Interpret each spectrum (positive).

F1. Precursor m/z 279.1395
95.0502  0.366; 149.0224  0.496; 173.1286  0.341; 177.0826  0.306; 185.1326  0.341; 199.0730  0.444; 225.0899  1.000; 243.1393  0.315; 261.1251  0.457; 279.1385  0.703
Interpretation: Best ion formula, uncertain: C19H19O2+. This scan alone may not settle the call. Some main peaks are unassigned, so the spectrum may be mixed. Elutes at 4.3 min.

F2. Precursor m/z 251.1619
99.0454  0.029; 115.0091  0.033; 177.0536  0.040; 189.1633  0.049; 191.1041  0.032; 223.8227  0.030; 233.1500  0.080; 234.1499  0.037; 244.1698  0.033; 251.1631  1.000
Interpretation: Best ion formula, uncertain: C13H24NaO3+. Elutes at 4.3 min.

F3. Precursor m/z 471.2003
107.0482  0.068 C7H7O+; 137.0587  0.070 C8H9O2+; 161.0620  0.064; 229.0830  0.069; 235.0771  0.106; 267.1023  0.120 C17H15O3+; 277.1184  0.091; 309.1482  1.000 C20H21O3+; 310.1513  0.390; 469.2386  0.183
Interpretation: Best ion formula, uncertain: C26H31O8+. This scan alone may not settle the call. Elutes at 4.3 min.

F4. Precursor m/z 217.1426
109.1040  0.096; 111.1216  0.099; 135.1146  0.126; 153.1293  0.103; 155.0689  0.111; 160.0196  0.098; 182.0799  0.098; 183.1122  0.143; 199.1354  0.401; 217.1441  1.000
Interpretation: Composition C11H21O4+; not identified further. This scan alone may not settle the call. Elutes at 4.3 min.

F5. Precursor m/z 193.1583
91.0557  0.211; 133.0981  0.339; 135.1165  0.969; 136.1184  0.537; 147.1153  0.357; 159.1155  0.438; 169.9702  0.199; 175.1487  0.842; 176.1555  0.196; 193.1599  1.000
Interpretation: Composition C13H21O+; not identified further. Elutes at 4.3 min.

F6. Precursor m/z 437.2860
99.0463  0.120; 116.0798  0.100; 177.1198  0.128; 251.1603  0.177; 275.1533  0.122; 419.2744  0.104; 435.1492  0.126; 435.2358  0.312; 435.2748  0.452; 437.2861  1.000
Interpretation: Neutral losses: H2O to 419.2744. Formula: undetermined. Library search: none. Elutes at 4.3 min.

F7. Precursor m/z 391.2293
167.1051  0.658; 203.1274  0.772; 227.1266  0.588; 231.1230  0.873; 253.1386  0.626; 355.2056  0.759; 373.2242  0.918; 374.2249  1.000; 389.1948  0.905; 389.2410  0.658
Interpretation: Best ion formula, uncertain: C20H33F2O5+. This scan alone may not settle the call. Elutes at 4.3 min.

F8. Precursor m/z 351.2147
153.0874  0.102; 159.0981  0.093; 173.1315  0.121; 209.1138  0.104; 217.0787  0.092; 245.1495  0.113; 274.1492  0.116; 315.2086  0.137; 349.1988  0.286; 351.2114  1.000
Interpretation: Formula: undetermined. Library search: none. Elutes at 4.4 min.

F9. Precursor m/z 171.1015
85.0647  0.104 C5H9O+ loss of C4H6O2; 93.0690  0.107 C7H9+ loss of C2H6O3; 99.0441  0.206 C5H7O2+ loss of C4H8O; 101.0227  0.156 C4H5O3+ loss of C5H10; 107.0840  0.386; 111.0429  0.256; 125.0960  0.109 C8H13O+ loss of CH2O2; 135.0793  0.150; 153.0904  0.080 C9H13O2+ loss of H2O; 171.1013  1.000 precursor
Interpretation: Likely formula C9H14O3 ([M+H]+, ion C9H15O3+). Elutes at 4.4 min.

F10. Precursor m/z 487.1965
95.0852  0.085 C7H11+; 117.0650  0.057; 173.0603  0.062 C11H9O2+; 177.0583  0.151; 191.0693  0.131 C11H11O3+; 205.0864  0.094 C12H13O3+; 325.1437  1.000 C20H21O4+; 326.1464  0.219; 327.1468  0.077; 469.2389  0.076
Interpretation: Best ion formula, uncertain: C26H31O9+. Elutes at 4.4 min.

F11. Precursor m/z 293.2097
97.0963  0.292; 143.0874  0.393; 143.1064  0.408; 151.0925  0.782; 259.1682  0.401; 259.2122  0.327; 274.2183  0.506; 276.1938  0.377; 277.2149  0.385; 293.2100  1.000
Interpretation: Best ion formula, uncertain: C18H29O3+. This scan alone may not settle the call. Some main peaks are unassigned, so the spectrum may be mixed. Elutes at 4.4 min.

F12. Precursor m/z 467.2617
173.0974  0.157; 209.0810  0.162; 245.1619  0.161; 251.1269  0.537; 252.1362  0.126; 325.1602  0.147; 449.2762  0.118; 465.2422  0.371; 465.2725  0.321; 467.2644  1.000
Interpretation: Best ion formula, uncertain: C25H39O8+. This scan alone may not settle the call. Elutes at 4.4 min.

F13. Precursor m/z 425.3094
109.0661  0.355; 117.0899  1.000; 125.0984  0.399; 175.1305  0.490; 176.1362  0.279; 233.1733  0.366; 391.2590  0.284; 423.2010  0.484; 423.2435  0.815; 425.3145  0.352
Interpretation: Best ion formula, uncertain: C21H45O8+. This scan alone may not settle the call. Some main peaks are unassigned, so the spectrum may be mixed. Elutes at 4.5 min.

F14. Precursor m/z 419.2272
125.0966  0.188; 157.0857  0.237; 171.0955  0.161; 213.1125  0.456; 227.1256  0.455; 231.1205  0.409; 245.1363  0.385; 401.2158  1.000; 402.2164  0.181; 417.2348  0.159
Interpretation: Neutral losses: H2O to 401.2158. Small ions: 125.0966 C8H13O+. Candidate ion formulas, none certain: C19H32N4NaO5+ 0.09. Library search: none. Elutes at 4.5 min.

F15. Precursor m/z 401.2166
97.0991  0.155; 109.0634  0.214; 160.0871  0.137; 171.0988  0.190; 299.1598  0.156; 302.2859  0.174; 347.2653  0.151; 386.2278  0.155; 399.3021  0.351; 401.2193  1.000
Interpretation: Best ion formula, uncertain: C20H33O8+. This scan alone may not settle the call. Some main peaks are unassigned, so the spectrum may be mixed. Elutes at 4.5 min.

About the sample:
Listed for the study as a whole: Homo sapiens, environmental samples
Mass spectrometer: maXis
Preparation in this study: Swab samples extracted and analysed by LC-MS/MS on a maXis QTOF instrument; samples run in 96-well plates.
Sample metadata: material: house wall surface
Project: Amazon skin and environmental samples
Tags: Amazon, skin, environment
